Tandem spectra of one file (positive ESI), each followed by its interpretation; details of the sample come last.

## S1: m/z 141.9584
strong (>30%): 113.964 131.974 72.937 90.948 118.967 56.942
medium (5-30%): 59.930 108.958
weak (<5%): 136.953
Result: Likely inorganic or metal-containing ion. (p = 0.80). Elutes at 1036 s.

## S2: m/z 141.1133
strong (>30%): 112.087 [C5H10N3+ (CH3N lost)] 141.113 [precursor] 85.076 [C4H9N2+ (C2H4N2 lost)] 116.972
medium (5-30%): 98.071 [C4H8N3+ (C2H5N lost)] 58.065 [C3H8N+ (C3H5N3 lost)] 117.979 109.901 71.060 [C3H7N2+ (C3H6N2 lost)] 65.063 123.920 75.088
Result: [M+H]+ of C6H12N4; probably Methenamine, C1N2CN3CN1CN(C2)C3 or a near isomer. Likely class: Diazinanes. (p = 0.87). Elutes at 1039 s.
Possible structures for C6H12N4 [M+H]+ (probability): Methenamine, C1N2CN3CN1CN(C2)C3, p=0.49; none of these, p=0.51

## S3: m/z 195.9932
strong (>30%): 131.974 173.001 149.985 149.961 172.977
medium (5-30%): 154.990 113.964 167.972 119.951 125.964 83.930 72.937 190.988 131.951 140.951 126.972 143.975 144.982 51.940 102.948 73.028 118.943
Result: Likely inorganic or metal-containing ion. (p = 0.80). Elutes at 1038 s.

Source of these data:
Sample origin: Komagataella phaffii
Instrument: Q Exactive HF
Run details: method: reverse phase, positive mode, DDA, Q Exactive HF
Title: Komagataella phaffii metabolites RP ACN
